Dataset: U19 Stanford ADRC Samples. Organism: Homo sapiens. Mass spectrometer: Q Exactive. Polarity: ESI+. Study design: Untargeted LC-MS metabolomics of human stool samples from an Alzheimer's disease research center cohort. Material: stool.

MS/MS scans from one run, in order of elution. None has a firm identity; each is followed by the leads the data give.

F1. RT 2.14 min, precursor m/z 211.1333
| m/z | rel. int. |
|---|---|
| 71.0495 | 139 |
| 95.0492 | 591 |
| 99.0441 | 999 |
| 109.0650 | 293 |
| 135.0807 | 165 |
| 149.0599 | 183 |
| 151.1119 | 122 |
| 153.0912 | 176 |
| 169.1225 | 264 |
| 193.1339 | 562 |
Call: Likely formula C12H18O3 ([M+H]+, ion C12H19O3+).
Assigned peaks: 71.0495 C4H7O+ (C8H12O2 lost); 95.0492 C6H7O+ (C6H12O2 lost); 99.0441 C5H7O2+ (C7H12O lost); 109.0650 C7H9O+ (C5H10O2 lost); 135.0807 C9H11O+ (C3H8O2 lost); 149.0599 C9H9O2+ (C3H10O lost); 151.1119 C10H15O+ (C2H4O2 lost); 153.0912 C9H13O2+ (C3H6O lost); 169.1225 C10H17O2+ (C2H2O lost)

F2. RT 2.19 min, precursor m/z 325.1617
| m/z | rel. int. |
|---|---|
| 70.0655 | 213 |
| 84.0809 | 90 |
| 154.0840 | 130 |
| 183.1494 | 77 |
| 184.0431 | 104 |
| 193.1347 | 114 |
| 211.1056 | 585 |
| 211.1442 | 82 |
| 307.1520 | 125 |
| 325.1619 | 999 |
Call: Precursor loses H2O to 307.1520. By mass alone: 84.0809 C5H10N+, 70.0655 C4H8N+. No formula scored well. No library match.

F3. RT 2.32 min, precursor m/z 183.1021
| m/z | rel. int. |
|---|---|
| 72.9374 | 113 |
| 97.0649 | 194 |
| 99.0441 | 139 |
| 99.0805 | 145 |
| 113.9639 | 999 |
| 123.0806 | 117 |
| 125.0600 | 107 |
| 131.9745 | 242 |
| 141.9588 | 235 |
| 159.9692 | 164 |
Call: Likely formula C10H14O3 ([M+H]+, ion C10H15O3+). Some main peaks are unassigned, so the spectrum may be mixed.

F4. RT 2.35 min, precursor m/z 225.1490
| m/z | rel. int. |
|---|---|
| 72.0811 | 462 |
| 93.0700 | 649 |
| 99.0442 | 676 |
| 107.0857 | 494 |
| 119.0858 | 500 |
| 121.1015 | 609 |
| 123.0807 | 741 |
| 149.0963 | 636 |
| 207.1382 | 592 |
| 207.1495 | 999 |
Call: Likely formula C13H20O3 ([M+H]+, ion C13H21O3+).
Assigned peaks: 93.0700 C7H9+ (C6H12O3 lost); 99.0442 C5H7O2+ (C8H14O lost); 107.0857 C8H11+ (C5H10O3 lost); 119.0858 C9H11+ (C4H10O3 lost); 121.1015 C9H13+ (C4H8O3 lost); 123.0807 C8H11O+ (C5H10O2 lost); 149.0963 C10H13O+ (C3H8O2 lost); 207.1382 C13H19O2+ (H2O lost)

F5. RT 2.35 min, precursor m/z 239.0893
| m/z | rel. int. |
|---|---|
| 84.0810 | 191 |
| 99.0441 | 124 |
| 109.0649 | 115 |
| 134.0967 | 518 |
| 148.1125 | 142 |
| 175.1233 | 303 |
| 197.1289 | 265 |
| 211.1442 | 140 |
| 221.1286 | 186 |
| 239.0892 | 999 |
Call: By mass alone: 134.0967 C9H12N+, 109.0649 C7H9O+, 99.0441 C5H7O2+, 84.0810 C5H10N+. No formula scored well. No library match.

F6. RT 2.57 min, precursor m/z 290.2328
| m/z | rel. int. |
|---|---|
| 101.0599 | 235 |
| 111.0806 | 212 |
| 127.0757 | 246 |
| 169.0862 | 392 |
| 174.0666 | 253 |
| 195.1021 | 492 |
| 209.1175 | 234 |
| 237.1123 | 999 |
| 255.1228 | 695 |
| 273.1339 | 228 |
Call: Ion formula probably C15H32NO4+. This scan alone may not settle the call. Some main peaks are unassigned, so the spectrum may be mixed.

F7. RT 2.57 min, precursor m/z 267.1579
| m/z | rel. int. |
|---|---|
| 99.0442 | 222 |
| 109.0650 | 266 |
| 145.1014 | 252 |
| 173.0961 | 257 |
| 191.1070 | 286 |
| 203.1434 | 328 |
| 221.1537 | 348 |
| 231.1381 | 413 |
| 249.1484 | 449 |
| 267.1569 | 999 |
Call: Ion formula probably C13H24NaO4+. This scan alone may not settle the call.
Assigned peaks: 99.0442 C5H7O2+ (C8H17NaO2 lost); 109.0650 C7H9O+ (C6H15NaO3 lost); 145.1014 C11H13+ (C2H11NaO4 lost); 267.1569 C13H24NaO4+ precursor

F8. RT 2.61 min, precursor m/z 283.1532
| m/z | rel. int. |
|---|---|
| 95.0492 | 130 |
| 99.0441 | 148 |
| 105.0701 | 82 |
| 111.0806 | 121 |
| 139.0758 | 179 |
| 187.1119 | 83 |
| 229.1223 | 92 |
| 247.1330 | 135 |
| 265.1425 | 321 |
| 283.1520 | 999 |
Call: Precursor loses H2O to 265.1425, 2 H2O to 247.1330, 3 H2O to 229.1223. By mass alone: 139.0758 C8H11O2+, 111.0806 C7H11O+, 105.0701 C8H9+, 99.0441 C5H7O2+, 95.0492 C6H7O+. No formula scored well. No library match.

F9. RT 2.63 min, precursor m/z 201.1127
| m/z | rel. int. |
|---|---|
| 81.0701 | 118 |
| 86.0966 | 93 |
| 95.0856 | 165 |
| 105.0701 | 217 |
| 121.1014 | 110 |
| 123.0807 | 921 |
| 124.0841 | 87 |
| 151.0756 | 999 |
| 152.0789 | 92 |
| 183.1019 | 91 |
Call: Likely formula C10H16O4 ([M+H]+, ion C10H17O4+).
Chance of each structure for C10H16O4 [M+H]+: COC(=O)C1C(CC=O)CC(O)C1C (13%); COC(=O)C1CC2CCC1C(O)C2O (5%); 2-(4-methoxycarbonylcyclohexyl)acetic acid, COC(=O)C1CCC(CC(=O)O)CC1 (4%); methyl 5-(5-oxooxolan-2-yl)pentanoate, COC(=O)CCCCC1CCC(=O)O1 (3%); none of these (75%)
Assigned peaks: 81.0701 C6H9+ (C4H8O4 lost); 95.0856 C7H11+ (C3H6O4 lost); 105.0701 C8H9+ (C2H8O4 lost); 121.1014 C9H13+ (CH4O4 lost); 123.0807 C8H11O+ (C2H6O3 lost); 151.0756 C9H11O2+ (CH6O2 lost); 183.1019 C10H15O3+ (H2O lost)

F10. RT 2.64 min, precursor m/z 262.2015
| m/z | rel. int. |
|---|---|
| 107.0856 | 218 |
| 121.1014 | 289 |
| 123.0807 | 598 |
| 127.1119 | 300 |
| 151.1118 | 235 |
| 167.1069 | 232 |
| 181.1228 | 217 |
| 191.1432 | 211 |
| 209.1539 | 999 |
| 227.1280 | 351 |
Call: Likely formula C13H24O4 ([M+NH4]+, ion C13H28NO4+).
Assigned peaks: 107.0856 C8H11+ (C5H17NO4 lost); 121.1014 C9H13+ (C4H15NO4 lost); 123.0807 C8H11O+ (C5H17NO3 lost); 127.1119 C8H15O+ (C5H13NO3 lost); 151.1118 C10H15O+ (C3H13NO3 lost); 167.1069 C10H15O2+ (C3H13NO2 lost); 181.1228 C11H17O2+ (C2H11NO2 lost); 191.1432 C13H19O+ (H9NO3 lost); 209.1539 C13H21O2+ (2 H2O + NH3 lost)

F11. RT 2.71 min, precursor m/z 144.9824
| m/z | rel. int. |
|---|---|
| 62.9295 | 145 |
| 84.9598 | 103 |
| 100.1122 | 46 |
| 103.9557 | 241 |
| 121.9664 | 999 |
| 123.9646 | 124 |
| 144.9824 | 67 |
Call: Reads as inorganic or metal-containing ion.

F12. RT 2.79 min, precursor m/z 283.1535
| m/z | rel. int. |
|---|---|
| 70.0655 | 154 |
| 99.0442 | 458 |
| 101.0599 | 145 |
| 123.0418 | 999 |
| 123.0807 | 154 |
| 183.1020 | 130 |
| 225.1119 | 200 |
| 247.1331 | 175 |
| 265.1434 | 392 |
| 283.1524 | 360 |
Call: Precursor loses H2O to 265.1434, 2 H2O to 247.1331. By mass alone: 123.0807 C8H11O+, 101.0599 C5H9O2+, 99.0442 C5H7O2+, 70.0655 C4H8N+. No formula scored well. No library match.

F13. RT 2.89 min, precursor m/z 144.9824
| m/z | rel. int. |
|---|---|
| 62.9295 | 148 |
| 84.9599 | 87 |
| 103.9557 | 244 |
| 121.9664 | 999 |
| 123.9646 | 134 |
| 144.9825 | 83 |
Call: Reads as inorganic or metal-containing ion.

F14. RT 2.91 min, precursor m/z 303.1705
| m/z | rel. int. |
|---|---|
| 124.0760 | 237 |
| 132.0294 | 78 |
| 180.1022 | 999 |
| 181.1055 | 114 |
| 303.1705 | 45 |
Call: Ion formula probably C17H23N2O3+.
Assigned peaks: 124.0760 C7H10NO+ (C10H13NO2 lost); 180.1022 C10H14NO2+ (C7H9NO lost); 303.1705 C17H23N2O3+ precursor

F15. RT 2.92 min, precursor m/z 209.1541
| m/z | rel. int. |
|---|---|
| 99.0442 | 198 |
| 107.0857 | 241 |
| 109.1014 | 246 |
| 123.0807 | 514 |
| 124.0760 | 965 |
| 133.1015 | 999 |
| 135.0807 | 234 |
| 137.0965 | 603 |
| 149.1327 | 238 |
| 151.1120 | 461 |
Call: Likely formula C13H20O2 ([M+H]+, ion C13H21O2+).
Assigned peaks: 99.0442 C5H7O2+ (C8H14 lost); 107.0857 C8H11+ (C5H10O2 lost); 109.1014 C8H13+ (C5H8O2 lost); 123.0807 C8H11O+ (C5H10O lost); 133.1015 C10H13+ (C3H8O2 lost); 135.0807 C9H11O+ (C4H10O lost); 137.0965 C9H13O+ (C4H8O lost); 149.1327 C11H17+ (C2H4O2 lost); 151.1120 C10H15O+ (C3H6O lost)

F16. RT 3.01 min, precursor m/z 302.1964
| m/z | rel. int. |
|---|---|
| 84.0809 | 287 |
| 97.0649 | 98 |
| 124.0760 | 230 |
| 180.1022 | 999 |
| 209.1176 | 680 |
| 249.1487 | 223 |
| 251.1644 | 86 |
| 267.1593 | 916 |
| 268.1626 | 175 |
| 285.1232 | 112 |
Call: Ion formula C15H28NO5+; adduct and structure open.
Assigned peaks: 97.0649 C6H9O+; 209.1176 C12H17O3+ (C3H11NO2 lost); 249.1487 C15H21O3+ (2 H2O + NH3 lost); 267.1593 C15H23O4+ (H2O + NH3 lost)

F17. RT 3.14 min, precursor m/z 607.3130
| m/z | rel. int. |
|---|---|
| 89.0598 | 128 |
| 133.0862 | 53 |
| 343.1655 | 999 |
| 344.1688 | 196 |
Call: Ion formula probably C33H43N4O7+.
Assigned peaks: 343.1655 C19H23N2O4+

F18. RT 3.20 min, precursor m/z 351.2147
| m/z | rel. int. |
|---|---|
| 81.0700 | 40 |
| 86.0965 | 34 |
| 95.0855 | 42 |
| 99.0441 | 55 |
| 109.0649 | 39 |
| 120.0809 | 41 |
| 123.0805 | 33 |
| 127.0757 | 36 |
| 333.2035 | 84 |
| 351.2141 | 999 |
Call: Precursor loses H2O to 333.2035. By mass alone: 127.0757 C7H11O2+, 123.0805 C8H11O+, 120.0809 C8H10N+, 109.0649 C7H9O+, 99.0441 C5H7O2+, 95.0855 C7H11+, 86.0965 C5H12N+, 81.0700 C6H9+. No formula scored well. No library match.

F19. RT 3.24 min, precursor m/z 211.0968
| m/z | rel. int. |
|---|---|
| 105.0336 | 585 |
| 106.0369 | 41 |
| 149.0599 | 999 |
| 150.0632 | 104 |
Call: [M+H]+ of C11H14O4; a weak lead is 2-(2-Hydroxyethoxy)ethyl benzoate, O=C(OCCOCCO)c1ccccc1 or something close to it. Likely class: Benzene and substituted derivatives.
Chance of each structure for C11H14O4 [M+H]+: 2-(2-Hydroxyethoxy)ethyl benzoate, O=C(OCCOCCO)c1ccccc1 (44%); none of these (56%)
Assigned peaks: 105.0336 C7H5O+ (C4H10O3 lost); 149.0599 C9H9O2+ (C2H6O2 lost)

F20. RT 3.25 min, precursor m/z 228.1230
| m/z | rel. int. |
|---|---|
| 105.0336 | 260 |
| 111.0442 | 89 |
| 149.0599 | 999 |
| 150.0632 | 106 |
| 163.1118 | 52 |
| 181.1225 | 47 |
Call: [M+NH4]+ of C11H14O4, probably 2-(2-Hydroxyethoxy)ethyl benzoate, O=C(OCCOCCO)c1ccccc1. Likely class: Benzene and substituted derivatives.
Chance of each structure for C11H14O4 [M+NH4]+: 2-(2-Hydroxyethoxy)ethyl benzoate, O=C(OCCOCCO)c1ccccc1 (80%); none of these (20%)
Assigned peaks: 105.0336 C7H5O+ benzoyl; 111.0442 C6H7O2+ (C5H11NO2 lost); 149.0599 C9H9O2+ (*CCOC(=O)c1ccccc1)

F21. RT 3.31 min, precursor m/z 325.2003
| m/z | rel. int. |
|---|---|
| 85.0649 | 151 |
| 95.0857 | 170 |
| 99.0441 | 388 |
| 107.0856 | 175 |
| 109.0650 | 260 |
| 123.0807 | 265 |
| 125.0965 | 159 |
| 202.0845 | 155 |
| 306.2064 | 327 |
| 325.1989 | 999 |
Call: By mass alone: 125.0965 C8H13O+, 123.0807 C8H11O+, 109.0650 C7H9O+, 107.0856 C8H11+, 99.0441 C5H7O2+, 95.0857 C7H11+, 85.0649 C5H9O+. No formula scored well. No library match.

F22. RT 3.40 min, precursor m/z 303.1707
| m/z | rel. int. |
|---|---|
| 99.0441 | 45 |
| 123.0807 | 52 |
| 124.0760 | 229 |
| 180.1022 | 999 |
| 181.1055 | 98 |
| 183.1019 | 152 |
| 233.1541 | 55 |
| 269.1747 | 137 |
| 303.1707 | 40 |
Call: Ion formula probably C17H23N2O3+.
Assigned peaks: 99.0441 C5H7O2+; 123.0807 C8H11O+ (C9H12N2O2 lost); 124.0760 C7H10NO+ (C10H13NO2 lost); 180.1022 C10H14NO2+ (C7H9NO lost); 183.1019 C10H15O3+ (C7H8N2 lost); 233.1541 C15H21O2+ (C2H2N2O lost); 303.1707 C17H23N2O3+ precursor

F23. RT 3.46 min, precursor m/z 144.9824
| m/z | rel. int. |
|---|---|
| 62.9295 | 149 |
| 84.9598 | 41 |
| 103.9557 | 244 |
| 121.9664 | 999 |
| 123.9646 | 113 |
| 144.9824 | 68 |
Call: Reads as inorganic or metal-containing ion.

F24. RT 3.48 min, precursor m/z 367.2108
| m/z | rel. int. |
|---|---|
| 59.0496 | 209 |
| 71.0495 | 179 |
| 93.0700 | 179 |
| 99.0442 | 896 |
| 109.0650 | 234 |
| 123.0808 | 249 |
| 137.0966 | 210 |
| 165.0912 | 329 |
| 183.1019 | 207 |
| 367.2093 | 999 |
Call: Formula candidates: C20H31O6+ 0.76. Assuming C20H31O6+: peaks explained: 183.1019 C10H15O3+, 165.0912 C10H13O2+, 137.0966 C9H13O+, 123.0808 C8H11O+, 109.0650 C7H9O+, 99.0442 C5H7O2+, 93.0700 C7H9+, 71.0495 C4H7O+, 59.0496 C3H7O+. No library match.

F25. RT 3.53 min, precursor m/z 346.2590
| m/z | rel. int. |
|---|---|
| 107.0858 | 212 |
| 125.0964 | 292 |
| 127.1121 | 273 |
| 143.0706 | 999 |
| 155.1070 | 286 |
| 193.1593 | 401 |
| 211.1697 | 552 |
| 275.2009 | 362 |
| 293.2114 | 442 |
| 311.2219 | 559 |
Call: Likely formula C18H32O5 ([M+NH4]+, ion C18H36NO5+).
Assigned peaks: 107.0858 C8H11+; 125.0964 C8H13O+; 127.1121 C8H15O+; 143.0706 C7H11O3+; 155.1070 C9H15O2+ (C9H21NO3 lost); 211.1697 C13H23O2+ (C5H13NO3 lost); 275.2009 C18H27O2+ (H9NO3 lost); 293.2114 C18H29O3+ (2 H2O + NH3 lost); 311.2219 C18H31O4+ (H2O + NH3 lost)

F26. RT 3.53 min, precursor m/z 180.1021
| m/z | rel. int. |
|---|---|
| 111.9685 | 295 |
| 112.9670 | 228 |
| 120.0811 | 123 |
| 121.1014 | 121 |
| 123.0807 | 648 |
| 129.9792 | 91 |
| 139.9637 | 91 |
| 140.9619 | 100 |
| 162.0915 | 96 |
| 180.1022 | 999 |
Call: Ion formula probably C10H14NO2+.
Assigned peaks: 120.0811 C8H10N+ (C2H4O2 lost); 121.1014 C9H13+ (CHNO2 lost); 123.0807 C8H11O+ (C2H3NO lost); 162.0915 C10H12NO+ (H2O lost); 180.1022 C10H14NO2+ precursor

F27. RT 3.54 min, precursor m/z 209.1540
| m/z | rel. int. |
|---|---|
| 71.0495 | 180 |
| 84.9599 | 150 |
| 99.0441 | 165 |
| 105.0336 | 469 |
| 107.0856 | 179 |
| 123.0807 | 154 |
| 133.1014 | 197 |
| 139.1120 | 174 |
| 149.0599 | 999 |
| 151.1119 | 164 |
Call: Likely formula C13H20O2 ([M+H]+, ion C13H21O2+).
Chance of each structure for C13H20O2 [M+H]+: CC(=O)C=CC12OC1(C)CCCC2(C)C (12%); CC1=CC(=O)CC(C)(C)C1C=CC(C)O (6%); none of these (82%)
Assigned peaks: 71.0495 C4H7O+ (C9H14O lost); 99.0441 C5H7O2+ (C8H14 lost); 105.0336 C7H5O+ (C6H16O lost); 107.0856 C8H11+ (C5H10O2 lost); 123.0807 C8H11O+ (C5H10O lost); 133.1014 C10H13+ (C3H8O2 lost); 139.1120 C9H15O+ (C4H6O lost); 151.1119 C10H15O+ (C3H6O lost)

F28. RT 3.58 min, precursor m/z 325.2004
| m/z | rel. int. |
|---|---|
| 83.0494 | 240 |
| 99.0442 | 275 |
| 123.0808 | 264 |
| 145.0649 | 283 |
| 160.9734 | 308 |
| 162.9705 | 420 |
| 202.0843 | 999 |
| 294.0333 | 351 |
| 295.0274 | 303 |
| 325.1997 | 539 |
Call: Ion formula probably C18H29O5+. This scan alone may not settle the call.
Chance of each structure for C18H28O5 [M+H]+: Hymeglusin, CC(=CC(=O)O)C=C(C)CC(C)CCCCC1OC(=O)C1CO (15%); none of these (85%)
Assigned peaks: 83.0494 C5H7O+; 99.0442 C5H7O2+; 123.0808 C8H11O+; 145.0649 C10H9O+ (C8H20O4 lost); 325.1997 C18H29O5+ precursor

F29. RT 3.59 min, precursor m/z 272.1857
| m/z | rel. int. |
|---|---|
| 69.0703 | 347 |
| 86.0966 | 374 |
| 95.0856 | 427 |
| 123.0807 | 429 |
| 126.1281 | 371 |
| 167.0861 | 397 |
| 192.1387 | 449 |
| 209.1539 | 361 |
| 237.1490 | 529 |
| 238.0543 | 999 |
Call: Ion formula probably C14H26NO4+.
Chance of each structure for C14H22O4 [M+NH4]+: C=C1C(=O)OC(CCCCCCCC)C1C(=O)O (10%); merulin A, CC1(C)CCC(=O)C2(C)OOC3CC12CCC3O (7%); none of these (83%)
Assigned peaks: 69.0703 C5H9+; 86.0966 C5H12N+ (C9H14O4 lost); 95.0856 C7H11+ (C7H15NO4 lost); 123.0807 C8H11O+ (C6H15NO3 lost); 126.1281 C8H16N+ (C6H10O4 lost); 192.1387 C12H18NO+ (C2H8O3 lost); 209.1539 C13H21O2+ (CH5NO2 lost); 237.1490 C14H21O3+ (H2O + NH3 lost)

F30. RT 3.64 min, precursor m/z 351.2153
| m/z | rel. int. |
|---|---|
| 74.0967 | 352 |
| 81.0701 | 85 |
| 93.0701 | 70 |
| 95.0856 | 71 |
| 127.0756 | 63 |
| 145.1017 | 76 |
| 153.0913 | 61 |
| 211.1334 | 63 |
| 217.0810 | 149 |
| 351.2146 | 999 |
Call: By mass alone: 145.1017 C11H13+, 127.0756 C7H11O2+, 95.0856 C7H11+, 93.0701 C7H9+, 81.0701 C6H9+, 74.0967 C4H12N+. No formula scored well. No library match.
